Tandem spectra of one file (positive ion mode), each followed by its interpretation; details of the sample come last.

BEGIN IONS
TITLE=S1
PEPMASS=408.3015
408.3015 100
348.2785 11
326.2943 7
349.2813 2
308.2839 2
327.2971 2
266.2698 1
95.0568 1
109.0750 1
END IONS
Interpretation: Precursor loses C2H4O2 to 348.2785. RT = 6.5 min

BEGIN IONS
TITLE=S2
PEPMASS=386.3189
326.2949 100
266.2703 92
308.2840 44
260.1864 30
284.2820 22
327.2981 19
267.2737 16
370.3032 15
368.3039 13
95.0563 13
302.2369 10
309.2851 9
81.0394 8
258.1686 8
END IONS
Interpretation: Precursor loses H2O to 368.3039, C2H4O2 to 326.2949. Formula candidates: C24H40N3O+ (score 0.41, explains 52%). RT = 6.5 min

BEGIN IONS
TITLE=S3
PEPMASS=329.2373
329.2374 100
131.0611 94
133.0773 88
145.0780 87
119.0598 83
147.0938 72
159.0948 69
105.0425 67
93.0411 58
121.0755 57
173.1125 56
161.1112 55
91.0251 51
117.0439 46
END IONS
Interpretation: Not annotated. RT = 6.6 min

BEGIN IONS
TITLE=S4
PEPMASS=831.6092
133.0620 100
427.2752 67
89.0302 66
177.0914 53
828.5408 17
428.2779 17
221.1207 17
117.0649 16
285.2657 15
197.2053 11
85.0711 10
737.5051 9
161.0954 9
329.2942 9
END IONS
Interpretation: Low-mass fragments fit 117.0649 C4H9N2O2+. RT = 6.6 min

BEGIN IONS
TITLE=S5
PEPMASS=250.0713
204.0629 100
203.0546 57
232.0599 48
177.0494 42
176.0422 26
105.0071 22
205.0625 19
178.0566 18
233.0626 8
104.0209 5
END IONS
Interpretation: Precursor loses H2O to 232.0599, CH2O2 to 204.0629. RT = 6.8 min

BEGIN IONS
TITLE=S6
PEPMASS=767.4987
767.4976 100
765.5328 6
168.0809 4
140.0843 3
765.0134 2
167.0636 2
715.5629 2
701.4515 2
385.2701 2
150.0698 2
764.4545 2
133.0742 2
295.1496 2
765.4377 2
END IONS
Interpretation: No confident match or formula. RT = 6.9 min

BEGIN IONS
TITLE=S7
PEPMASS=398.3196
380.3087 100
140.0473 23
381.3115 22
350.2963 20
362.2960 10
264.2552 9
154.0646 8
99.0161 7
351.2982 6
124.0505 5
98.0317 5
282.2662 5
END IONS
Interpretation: Formula candidates: C25H40N3O+ (score 0.73, explains 55%). The first would be C25H39N3O as [M+H]+. Under C25H40N3O+: peaks explained: 380.3087 C25H38N3+, 154.0646 C11H8N+, 124.0505 C5H6N3O+. RT = 7.1 min

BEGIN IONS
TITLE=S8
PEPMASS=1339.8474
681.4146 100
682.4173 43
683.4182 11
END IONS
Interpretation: Ion formula C84H116NaO12+; adduct and structure open. Some main peaks are unassigned, so the spectrum may be mixed. RT = 7.3 min

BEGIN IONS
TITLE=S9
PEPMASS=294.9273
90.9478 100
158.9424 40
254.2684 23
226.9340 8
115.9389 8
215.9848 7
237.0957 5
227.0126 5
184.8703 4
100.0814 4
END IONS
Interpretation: Likely inorganic or metal-containing ion. RT = 9.7 min

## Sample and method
Species named by the depositors: Rivulariaceae
Mass spectrometer: maXis
Study design: Extracts and solid-phase extraction (SPE) fractions of cyanobacteria (Rivulariaceae) were analysed by LC-MS/MS for molecular networking. The runs include crude extracts, SPE fractions, methanol blanks and QC samples; no treatment comparison is designed.
Method: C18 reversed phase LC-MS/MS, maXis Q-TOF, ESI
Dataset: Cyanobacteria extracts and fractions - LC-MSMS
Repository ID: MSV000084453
